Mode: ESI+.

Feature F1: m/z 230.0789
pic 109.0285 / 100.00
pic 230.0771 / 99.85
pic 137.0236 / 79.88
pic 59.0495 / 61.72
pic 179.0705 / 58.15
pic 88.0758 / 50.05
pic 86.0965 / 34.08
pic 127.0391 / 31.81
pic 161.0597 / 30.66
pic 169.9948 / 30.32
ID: Candidate ion formulas, none certain: C6H17NO6P+ (score 0.19, explains 84%); C11H13NNaO3+ (score 0.08, explains 88%). Low-mass fragments fit 127.0391 C6H7O3+, 109.0285 C6H5O2+, 88.0758 C4H10NO+, 86.0965 C5H12N+, 59.0495 C3H7O+. Commonly read as 86.0965 (leucine or isoleucine immonium), though other structures fit. Retention 2.4 min.

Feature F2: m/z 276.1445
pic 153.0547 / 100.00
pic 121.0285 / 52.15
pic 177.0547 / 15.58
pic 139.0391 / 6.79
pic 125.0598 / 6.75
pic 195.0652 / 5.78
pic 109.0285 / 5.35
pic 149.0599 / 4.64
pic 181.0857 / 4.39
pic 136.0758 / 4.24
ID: Probably not a sample metabolite as such: calcium adduct ion, CaC7H25N4O3Na+. Estimated probability 0.50. Retention 2.4 min.

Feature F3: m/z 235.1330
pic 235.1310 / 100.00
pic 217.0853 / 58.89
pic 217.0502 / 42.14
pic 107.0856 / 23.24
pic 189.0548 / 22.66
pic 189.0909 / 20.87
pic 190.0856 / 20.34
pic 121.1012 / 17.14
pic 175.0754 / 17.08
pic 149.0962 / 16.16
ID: Losses from the precursor: C2H6O to 189.0909. Low-mass fragments fit 149.0962 C10H13O+, 121.1012 C9H13+, 107.0856 C8H11+. Retention 2.5 min.

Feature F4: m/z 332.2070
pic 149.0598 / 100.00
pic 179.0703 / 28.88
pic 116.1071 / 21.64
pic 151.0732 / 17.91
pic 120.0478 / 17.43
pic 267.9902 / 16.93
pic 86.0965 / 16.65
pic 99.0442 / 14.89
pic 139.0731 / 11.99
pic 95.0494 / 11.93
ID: Tentative composition C16H30NO6+. A better scan would help confirm this. Estimated probability 0.75. Retention 2.5 min.
Peaks: 95.0494 = C6H7O+ | 99.0442 = C5H7O2+ | 149.0598 = C9H9O2+ (loss of C7H21NO4) | 179.0703 = C10H11O3+ (loss of C6H19NO3)

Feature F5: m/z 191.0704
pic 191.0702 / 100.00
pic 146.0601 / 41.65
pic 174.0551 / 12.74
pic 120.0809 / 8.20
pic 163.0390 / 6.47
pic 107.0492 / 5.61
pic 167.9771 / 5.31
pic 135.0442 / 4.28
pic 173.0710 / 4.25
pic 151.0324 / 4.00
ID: Losses from the precursor: C2H4 to 163.0390. Low-mass fragments fit 107.0492 C7H7O+. Retention 2.5 min.

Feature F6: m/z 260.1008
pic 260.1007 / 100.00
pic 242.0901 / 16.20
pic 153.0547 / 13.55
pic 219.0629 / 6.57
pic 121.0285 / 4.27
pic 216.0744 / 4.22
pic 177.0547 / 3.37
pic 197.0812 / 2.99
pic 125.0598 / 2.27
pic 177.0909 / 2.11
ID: Tentative composition C11H15N3NaO3+. This ion alone may not settle the call. Estimated probability 0.74. Retention 2.5 min.
Peaks: 121.0285 = C7H5O2+ (loss of C4H10N3NaO) | 125.0598 = C7H9O2+ (loss of C4H6N3NaO) | 153.0547 = C8H9O3+ (loss of C3H6N3Na) | 177.0547 = C10H9O3+ (loss of CH6N3Na) | 216.0744 = C9H11N3NaO2+ (loss of C2H4O) | 242.0901 = C11H13N3NaO2+ (loss of H2O) | 260.1007 = C11H15N3NaO3+ precursor

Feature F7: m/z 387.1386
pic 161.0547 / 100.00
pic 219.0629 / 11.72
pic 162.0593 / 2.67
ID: Not annotated. Retention 2.5 min.

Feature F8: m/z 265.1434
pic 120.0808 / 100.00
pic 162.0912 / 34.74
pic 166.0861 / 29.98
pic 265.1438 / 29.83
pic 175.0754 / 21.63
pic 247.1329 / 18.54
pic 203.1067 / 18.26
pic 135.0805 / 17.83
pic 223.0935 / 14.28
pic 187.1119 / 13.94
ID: Losses from the precursor: H2O to 247.1329. Low-mass fragments fit 135.0805 C9H11O+, 120.0808 C8H10N+. Commonly read as 120.0808 (phenylalanine immonium), though other structures fit. Retention 2.5 min.

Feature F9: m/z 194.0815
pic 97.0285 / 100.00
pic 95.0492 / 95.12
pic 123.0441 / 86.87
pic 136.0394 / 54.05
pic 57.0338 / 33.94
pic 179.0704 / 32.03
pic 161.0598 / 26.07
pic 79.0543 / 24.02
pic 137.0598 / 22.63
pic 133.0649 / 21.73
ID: Tentative composition C10H12NO3+. A better scan would help confirm this. Estimated probability 0.89. Retention 2.5 min.
Peaks: 57.0338 = C3H5O+ (loss of C7H7NO2) | 79.0543 = C6H7+ (loss of C4H5NO3) | 95.0492 = C6H7O+ (loss of C4H5NO2) | 97.0285 = C5H5O2+ (loss of C5H7NO) | 123.0441 = C7H7O2+ (loss of C3H5NO) | 133.0649 = C9H9O+ (loss of CH3NO2) | 136.0394 = C7H6NO2+ (loss of C3H6O) | 137.0598 = C8H9O2+ (loss of C2H3NO)

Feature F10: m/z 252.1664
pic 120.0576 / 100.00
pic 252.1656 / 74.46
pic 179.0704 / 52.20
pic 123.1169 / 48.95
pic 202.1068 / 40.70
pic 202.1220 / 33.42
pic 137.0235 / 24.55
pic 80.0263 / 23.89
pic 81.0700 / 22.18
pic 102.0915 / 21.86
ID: Low-mass fragments fit 123.1169 C9H15+, 102.0915 C5H12NO+, 81.0700 C6H9+. Retention 2.5 min.

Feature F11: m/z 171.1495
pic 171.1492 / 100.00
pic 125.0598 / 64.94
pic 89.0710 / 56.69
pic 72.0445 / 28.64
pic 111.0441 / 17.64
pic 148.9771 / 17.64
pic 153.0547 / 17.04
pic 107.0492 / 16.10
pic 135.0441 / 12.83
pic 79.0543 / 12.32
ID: Composition C9H19N2O+; not identified further. A better scan would help confirm this. Retention 2.5 min.

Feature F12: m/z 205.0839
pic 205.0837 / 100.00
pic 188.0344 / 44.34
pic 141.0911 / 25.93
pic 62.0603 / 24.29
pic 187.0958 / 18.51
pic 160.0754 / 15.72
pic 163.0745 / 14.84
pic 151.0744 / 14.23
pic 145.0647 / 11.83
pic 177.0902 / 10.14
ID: Tentative composition C10H14NaO3+. A better scan would help confirm this. Retention 2.5 min.

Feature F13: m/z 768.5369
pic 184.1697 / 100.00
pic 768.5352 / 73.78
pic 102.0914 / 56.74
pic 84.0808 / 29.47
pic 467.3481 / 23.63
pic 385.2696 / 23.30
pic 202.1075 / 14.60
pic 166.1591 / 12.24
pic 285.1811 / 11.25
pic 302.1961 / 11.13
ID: Low-mass fragments fit 166.1591 C11H20N+, 102.0914 C5H12NO+, 84.0808 C5H10N+. Commonly read as 84.0808 (lysine or pipecolate immonium), though other structures fit. Retention 2.5 min.

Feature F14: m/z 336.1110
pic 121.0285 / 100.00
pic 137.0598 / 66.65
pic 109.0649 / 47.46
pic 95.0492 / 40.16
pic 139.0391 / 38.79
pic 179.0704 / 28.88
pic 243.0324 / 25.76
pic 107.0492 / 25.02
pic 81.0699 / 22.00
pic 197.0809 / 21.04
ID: Probably not a sample metabolite as such: calcium adduct ion, CaC15H22NO5+. Estimated probability 0.53. Retention 2.5 min.

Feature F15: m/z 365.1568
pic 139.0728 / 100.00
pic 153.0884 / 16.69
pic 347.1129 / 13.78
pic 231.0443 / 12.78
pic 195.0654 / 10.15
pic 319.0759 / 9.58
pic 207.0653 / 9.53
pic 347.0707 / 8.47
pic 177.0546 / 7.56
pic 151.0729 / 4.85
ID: Tentative composition C15H21N6O5+. Estimated probability 0.51. Retention 2.6 min.
Peaks: 177.0546 = C10H9O3+ (loss of C5H12N6O2) | 195.0654 = C10H11O4+ (loss of C5H10N6O) | 207.0653 = C11H11O4+ (loss of C4H10N6O)

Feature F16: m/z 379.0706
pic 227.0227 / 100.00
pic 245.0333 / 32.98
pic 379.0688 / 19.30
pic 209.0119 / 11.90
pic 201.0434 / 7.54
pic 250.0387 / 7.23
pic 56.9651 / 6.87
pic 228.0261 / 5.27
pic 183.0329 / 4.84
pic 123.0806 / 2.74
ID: Likely metal adduct ion. Estimated probability 0.76. Retention 2.6 min.

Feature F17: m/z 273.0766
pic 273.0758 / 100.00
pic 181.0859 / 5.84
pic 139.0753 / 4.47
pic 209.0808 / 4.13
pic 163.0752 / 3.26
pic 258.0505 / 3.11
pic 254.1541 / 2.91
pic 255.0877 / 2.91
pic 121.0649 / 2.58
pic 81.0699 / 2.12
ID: Tentative composition C15H13O5+. Retention 2.6 min.

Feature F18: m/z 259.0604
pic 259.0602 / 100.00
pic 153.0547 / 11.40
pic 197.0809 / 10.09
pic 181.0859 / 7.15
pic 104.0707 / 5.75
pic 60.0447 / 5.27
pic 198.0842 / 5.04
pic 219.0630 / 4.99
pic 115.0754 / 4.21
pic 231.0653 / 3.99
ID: Losses from the precursor: CO to 231.0653. Low-mass fragments fit 153.0547 C8H9O3+, 104.0707 C4H10NO2+, 60.0447 C2H6NO+. Retention 2.6 min.

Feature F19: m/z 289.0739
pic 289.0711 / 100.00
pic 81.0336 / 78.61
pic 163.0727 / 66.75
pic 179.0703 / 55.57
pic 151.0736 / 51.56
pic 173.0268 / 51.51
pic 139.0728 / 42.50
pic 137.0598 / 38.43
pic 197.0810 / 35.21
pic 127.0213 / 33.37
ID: Losses from the precursor: C6H10O5 to 127.0213. Low-mass fragments fit 81.0336 C5H5O+. Retention 2.6 min.

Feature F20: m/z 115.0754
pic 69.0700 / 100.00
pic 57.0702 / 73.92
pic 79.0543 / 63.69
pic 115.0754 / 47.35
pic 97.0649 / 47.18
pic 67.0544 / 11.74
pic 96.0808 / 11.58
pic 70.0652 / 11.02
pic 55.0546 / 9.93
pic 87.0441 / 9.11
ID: Losses from the precursor: H2O to 97.0649, 2 H2O to 79.0543, CH2O2 to 69.0700. Low-mass fragments fit 97.0649 C6H9O+, 87.0441 C4H7O2+, 70.0652 C4H8N+, 69.0700 C5H9+, 67.0544 C5H7+, 57.0702 C4H9+, 55.0546 C4H7+. Retention 2.6 min.

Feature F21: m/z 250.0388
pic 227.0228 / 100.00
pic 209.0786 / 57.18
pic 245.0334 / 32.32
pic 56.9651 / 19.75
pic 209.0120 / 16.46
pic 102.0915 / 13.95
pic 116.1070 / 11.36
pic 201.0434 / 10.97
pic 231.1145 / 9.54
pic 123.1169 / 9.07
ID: Unassigned. Retention 2.6 min.

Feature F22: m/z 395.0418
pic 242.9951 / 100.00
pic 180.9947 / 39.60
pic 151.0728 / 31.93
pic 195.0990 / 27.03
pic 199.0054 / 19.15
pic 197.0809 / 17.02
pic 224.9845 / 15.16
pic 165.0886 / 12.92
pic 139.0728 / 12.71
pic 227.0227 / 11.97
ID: Probably not a sample metabolite as such: iron adduct ion, FeC16H19O8+. Estimated probability 0.52. Retention 2.6 min.

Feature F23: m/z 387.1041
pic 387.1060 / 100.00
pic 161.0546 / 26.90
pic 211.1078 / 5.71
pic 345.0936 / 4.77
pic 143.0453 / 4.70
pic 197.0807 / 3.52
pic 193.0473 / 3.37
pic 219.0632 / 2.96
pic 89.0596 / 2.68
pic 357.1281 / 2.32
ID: Tentative composition C18H20NaO8+. This ion alone may not settle the call. Retention 2.6 min.

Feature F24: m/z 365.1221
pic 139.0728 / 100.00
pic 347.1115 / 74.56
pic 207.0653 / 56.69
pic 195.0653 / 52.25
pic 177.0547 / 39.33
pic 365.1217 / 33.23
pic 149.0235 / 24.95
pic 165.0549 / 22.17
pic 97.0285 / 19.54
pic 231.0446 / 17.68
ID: Tentative composition C18H21O8+. Estimated probability 0.77. Retention 2.6 min.
Peaks: 97.0285 = C5H5O2+ | 149.0235 = C8H5O3+ | 165.0549 = C9H9O3+ | 177.0547 = C10H9O3+ (loss of C8H12O5) | 195.0653 = C10H11O4+ (loss of C8H10O4) | 207.0653 = C11H11O4+ (loss of C7H10O4) | 365.1217 = C18H21O8+ precursor

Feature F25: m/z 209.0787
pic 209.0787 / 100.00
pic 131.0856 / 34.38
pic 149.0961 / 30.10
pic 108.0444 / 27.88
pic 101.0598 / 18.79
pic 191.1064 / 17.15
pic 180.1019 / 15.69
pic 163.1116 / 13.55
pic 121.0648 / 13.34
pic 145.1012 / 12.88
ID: Low-mass fragments fit 101.0598 C5H9O2+. Retention 2.6 min.

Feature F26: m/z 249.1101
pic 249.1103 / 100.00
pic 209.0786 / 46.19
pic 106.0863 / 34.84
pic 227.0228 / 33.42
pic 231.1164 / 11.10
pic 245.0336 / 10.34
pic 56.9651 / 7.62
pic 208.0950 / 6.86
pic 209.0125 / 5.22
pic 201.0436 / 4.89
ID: Composition C12H18NaO4+; not identified further. This ion alone may not settle the call. Retention 2.6 min.

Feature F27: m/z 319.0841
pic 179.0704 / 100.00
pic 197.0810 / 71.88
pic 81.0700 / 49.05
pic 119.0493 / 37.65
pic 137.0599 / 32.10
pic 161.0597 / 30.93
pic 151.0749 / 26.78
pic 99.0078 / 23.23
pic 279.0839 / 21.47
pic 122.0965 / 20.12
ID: Tentative composition C13H19O7S+. This ion alone may not settle the call. Estimated probability 0.55. Retention 2.6 min.
Peaks: 81.0700 = C6H9+ | 99.0078 = C4H3O3+ | 119.0493 = C8H7O+ | 137.0599 = C8H9O2+ (loss of C5H10O5S) | 151.0749 = C9H11O2+ (loss of C4H8O5S) | 161.0597 = C10H9O2+ (loss of C3H10O5S) | 179.0704 = C10H11O3+ (loss of C3H8O4S) | 197.0810 = C10H13O4+ (loss of C3H6O3S)

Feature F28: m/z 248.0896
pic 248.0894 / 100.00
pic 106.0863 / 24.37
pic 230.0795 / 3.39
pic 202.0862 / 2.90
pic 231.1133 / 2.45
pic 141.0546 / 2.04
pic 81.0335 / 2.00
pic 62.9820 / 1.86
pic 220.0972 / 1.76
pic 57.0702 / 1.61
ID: Likely formula C11H15NO4 ([M+Na]+, ion C11H15NNaO4+). A better scan would help confirm this. Estimated probability 0.86. Retention 2.6 min.
Peaks: 57.0702 = C4H9+ (loss of C7H6NNaO4) | 81.0335 = C5H5O+ (loss of C6H10NNaO3) | 106.0863 = C4H12NO2+ (loss of C7H3NaO2) | 141.0546 = C7H9O3+ (loss of C4H6NNaO) | 230.0795 = C11H13NNaO3+ (loss of H2O) | 248.0894 = C11H15NNaO4+ precursor

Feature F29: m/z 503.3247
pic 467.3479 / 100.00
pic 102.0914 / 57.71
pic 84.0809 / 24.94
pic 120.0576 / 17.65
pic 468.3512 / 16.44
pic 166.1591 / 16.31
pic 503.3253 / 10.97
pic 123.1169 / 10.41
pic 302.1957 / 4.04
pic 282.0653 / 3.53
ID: Losses from the precursor: HCl to 467.3479. Low-mass fragments fit 166.1591 C11H20N+, 123.1169 C9H15+, 102.0914 C5H12NO+, 84.0809 C5H10N+. Commonly read as 84.0809 (lysine or pipecolate immonium), though other structures fit. Retention 2.7 min.

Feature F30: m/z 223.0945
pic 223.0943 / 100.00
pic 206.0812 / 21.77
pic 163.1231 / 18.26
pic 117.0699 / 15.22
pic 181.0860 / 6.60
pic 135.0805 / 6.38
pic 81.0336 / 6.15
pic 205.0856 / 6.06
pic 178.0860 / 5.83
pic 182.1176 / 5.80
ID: Tentative composition C10H16NaO4+. A better scan would help confirm this. Retention 2.7 min.

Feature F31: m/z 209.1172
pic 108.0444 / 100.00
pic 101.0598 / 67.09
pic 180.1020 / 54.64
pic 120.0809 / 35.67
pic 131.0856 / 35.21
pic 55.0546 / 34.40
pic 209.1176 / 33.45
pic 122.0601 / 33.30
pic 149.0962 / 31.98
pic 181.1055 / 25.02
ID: Losses from the precursor: C2H4O2 to 149.0962. Low-mass fragments fit 149.0962 C10H13O+, 131.0856 C10H11+, 101.0598 C5H9O2+, 55.0546 C4H7+. Retention 2.7 min.

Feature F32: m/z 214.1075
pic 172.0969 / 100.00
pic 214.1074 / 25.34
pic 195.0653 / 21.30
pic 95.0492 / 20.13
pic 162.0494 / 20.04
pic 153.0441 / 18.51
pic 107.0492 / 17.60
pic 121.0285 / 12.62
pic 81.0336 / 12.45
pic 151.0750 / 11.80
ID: Tentative composition C10H16NO4+. Estimated probability 0.88. Retention 2.7 min.
Peaks: 81.0336 = C5H5O+ (loss of C5H11NO3) | 95.0492 = C6H7O+ (loss of C4H9NO3) | 107.0492 = C7H7O+ (loss of C3H9NO3) | 121.0285 = C7H5O2+ (loss of C3H11NO2) | 151.0750 = C9H11O2+ (loss of CH5NO2) | 172.0969 = C8H14NO3+ (loss of C2H2O) | 214.1074 = C10H16NO4+ precursor

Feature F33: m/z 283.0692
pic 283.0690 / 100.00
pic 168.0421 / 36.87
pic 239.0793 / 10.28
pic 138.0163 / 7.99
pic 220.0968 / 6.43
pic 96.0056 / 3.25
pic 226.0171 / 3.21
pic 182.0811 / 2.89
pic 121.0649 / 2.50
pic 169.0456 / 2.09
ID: Tentative composition C13H12N2NaO4+. Estimated probability 0.56. Retention 2.7 min.
Peaks: 96.0056 = C2H3NNaO2+ (loss of C11H9NO2) | 121.0649 = C8H9O+ (loss of C5H3N2NaO3) | 138.0163 = C4H5NNaO3+ (loss of C9H7NO) | 168.0421 = C9H7NNaO+ (loss of C4H5NO3) | 239.0793 = C12H12N2NaO2+ (loss of CO2) | 283.0690 = C13H12N2NaO4+ precursor

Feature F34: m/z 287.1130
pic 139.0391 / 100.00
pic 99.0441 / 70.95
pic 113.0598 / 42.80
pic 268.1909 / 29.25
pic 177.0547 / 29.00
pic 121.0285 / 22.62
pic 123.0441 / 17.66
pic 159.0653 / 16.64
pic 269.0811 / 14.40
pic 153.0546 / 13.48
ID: Likely formula C13H18O7 ([M+H]+, ion C13H19O7+). Estimated probability 0.88. Retention 2.7 min.
Peaks: 99.0441 = C5H7O2+ (loss of C8H12O5) | 113.0598 = C6H9O2+ (loss of C7H10O5) | 121.0285 = C7H5O2+ (loss of C6H14O5) | 123.0441 = C7H7O2+ (loss of C6H12O5) | 139.0391 = C7H7O3+ (loss of C6H12O4) | 153.0546 = C8H9O3+ (loss of C5H10O4) | 159.0653 = C7H11O4+ (loss of C6H8O3) | 177.0547 = C10H9O3+ (loss of C3H10O4)

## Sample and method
Organism or sample type: Alternaria
Instrument: Q Exactive
Study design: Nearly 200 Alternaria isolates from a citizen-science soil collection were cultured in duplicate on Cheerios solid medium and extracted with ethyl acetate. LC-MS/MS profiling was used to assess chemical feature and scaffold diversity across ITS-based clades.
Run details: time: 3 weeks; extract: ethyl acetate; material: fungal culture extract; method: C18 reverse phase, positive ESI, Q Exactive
Study: Chemical and Genetic Fungal Diversity
Keywords: LCMS, ALTERNARIA
MassIVE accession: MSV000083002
